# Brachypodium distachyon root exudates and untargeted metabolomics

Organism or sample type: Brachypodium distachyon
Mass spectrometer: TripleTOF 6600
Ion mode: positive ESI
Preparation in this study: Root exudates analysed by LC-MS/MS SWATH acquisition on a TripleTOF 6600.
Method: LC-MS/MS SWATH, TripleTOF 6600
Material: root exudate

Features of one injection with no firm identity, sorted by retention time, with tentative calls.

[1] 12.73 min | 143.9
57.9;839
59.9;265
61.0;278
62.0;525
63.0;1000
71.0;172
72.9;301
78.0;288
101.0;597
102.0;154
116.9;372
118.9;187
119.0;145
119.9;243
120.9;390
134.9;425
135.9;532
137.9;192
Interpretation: Reads as inorganic or metal-containing ion.

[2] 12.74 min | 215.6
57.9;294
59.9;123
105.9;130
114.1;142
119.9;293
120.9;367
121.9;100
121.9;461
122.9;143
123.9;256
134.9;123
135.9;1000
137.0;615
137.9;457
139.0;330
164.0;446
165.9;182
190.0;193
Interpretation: Reads as inorganic or metal-containing ion.

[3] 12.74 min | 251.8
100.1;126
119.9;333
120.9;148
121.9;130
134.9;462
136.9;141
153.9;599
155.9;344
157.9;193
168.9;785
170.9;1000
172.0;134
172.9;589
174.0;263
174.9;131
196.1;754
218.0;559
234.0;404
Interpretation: Reads as inorganic or metal-containing ion. A better scan would help confirm this.

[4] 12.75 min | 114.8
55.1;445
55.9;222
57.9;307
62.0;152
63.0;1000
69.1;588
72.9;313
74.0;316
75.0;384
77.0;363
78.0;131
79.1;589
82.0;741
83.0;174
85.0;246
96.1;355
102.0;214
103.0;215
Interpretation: Reads as inorganic or metal-containing ion. A better scan would help confirm this.

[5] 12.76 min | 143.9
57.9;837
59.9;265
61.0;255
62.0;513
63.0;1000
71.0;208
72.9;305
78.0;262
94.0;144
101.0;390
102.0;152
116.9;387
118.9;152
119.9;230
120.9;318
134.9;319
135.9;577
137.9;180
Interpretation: Reads as inorganic or metal-containing ion.

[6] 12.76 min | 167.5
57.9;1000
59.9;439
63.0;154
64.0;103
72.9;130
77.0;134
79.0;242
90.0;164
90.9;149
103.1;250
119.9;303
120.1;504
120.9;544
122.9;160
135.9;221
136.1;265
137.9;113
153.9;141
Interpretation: Reads as inorganic or metal-containing ion. A better scan would help confirm this.

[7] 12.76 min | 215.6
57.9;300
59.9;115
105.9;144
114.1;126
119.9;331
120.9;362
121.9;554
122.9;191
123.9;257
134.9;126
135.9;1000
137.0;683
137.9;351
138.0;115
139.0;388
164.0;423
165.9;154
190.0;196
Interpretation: Reads as inorganic or metal-containing ion.

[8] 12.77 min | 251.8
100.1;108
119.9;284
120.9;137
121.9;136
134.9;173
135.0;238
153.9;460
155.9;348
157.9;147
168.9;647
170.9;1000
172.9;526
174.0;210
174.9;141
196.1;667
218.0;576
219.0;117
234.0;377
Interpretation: Reads as inorganic or metal-containing ion. A better scan would help confirm this.

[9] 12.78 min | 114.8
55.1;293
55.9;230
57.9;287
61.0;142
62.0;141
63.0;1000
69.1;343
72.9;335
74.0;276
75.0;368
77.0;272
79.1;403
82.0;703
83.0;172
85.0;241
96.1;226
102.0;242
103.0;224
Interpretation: Reads as inorganic or metal-containing ion. A better scan would help confirm this.

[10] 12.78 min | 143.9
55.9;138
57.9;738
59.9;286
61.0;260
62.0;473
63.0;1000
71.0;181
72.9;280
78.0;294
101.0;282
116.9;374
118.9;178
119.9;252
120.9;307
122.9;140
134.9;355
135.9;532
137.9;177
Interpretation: Reads as inorganic or metal-containing ion.

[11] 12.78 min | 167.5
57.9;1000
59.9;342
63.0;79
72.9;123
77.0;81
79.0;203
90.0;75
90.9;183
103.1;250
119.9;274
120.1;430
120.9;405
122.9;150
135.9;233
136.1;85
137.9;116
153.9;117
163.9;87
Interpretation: Reads as inorganic or metal-containing ion.

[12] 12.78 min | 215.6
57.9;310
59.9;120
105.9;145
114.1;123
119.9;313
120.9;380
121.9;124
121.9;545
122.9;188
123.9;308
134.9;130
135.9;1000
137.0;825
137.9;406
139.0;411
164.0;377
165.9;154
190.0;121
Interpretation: Reads as inorganic or metal-containing ion.

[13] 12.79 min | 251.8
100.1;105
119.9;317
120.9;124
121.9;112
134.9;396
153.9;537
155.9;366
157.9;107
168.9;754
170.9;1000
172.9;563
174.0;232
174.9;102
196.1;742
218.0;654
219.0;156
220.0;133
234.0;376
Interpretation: Reads as inorganic or metal-containing ion. A better scan would help confirm this.

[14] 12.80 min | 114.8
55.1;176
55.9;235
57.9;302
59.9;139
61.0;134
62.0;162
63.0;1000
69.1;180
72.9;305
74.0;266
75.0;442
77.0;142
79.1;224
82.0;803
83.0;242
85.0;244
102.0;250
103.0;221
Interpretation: Reads as inorganic or metal-containing ion.

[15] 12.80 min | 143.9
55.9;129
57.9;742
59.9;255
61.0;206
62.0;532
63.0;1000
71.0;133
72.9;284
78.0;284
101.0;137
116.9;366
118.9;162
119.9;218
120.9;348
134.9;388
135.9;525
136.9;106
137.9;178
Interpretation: Reads as inorganic or metal-containing ion.

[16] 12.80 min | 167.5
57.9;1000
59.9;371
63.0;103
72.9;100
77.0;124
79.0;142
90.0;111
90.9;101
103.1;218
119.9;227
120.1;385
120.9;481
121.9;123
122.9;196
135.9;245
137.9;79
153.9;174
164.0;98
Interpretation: Reads as inorganic or metal-containing ion.

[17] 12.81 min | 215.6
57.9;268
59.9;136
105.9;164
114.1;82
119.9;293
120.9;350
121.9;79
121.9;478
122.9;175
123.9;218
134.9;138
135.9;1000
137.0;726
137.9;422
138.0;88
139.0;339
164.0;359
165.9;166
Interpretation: Reads as inorganic or metal-containing ion.

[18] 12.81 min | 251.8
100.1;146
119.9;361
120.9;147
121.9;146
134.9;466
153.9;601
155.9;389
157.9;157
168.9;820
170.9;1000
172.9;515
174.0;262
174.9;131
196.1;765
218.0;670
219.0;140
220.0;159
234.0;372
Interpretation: Reads as inorganic or metal-containing ion. A better scan would help confirm this.

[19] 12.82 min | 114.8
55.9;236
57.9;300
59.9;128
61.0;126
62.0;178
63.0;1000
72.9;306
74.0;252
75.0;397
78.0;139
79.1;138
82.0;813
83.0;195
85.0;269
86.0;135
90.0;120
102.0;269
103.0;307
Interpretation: Reads as inorganic or metal-containing ion. A better scan would help confirm this.

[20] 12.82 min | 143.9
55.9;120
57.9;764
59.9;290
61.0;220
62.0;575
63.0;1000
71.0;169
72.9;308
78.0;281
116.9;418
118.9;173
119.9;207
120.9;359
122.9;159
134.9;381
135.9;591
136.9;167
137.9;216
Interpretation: Reads as inorganic or metal-containing ion.

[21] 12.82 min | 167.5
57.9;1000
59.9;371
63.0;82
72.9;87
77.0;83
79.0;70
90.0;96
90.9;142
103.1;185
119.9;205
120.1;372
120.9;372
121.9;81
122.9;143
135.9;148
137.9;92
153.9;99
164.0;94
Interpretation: Reads as inorganic or metal-containing ion.

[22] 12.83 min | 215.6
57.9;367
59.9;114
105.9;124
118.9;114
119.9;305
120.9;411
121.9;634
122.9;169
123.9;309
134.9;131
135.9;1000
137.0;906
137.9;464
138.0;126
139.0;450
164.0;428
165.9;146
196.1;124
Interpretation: Reads as inorganic or metal-containing ion.

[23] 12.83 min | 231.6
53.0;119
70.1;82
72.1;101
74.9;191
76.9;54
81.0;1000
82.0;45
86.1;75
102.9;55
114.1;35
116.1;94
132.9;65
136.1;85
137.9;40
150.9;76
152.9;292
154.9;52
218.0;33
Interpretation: Reads as inorganic or metal-containing ion. A better scan would help confirm this.

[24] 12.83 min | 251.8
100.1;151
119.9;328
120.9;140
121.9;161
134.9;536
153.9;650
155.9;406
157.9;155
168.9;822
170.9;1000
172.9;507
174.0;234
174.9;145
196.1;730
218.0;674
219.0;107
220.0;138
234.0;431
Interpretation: Reads as inorganic or metal-containing ion. A better scan would help confirm this.

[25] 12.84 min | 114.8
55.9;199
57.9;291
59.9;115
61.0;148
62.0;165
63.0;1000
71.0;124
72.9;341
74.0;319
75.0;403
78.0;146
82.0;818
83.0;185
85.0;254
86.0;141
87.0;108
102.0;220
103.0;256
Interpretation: Reads as inorganic or metal-containing ion.
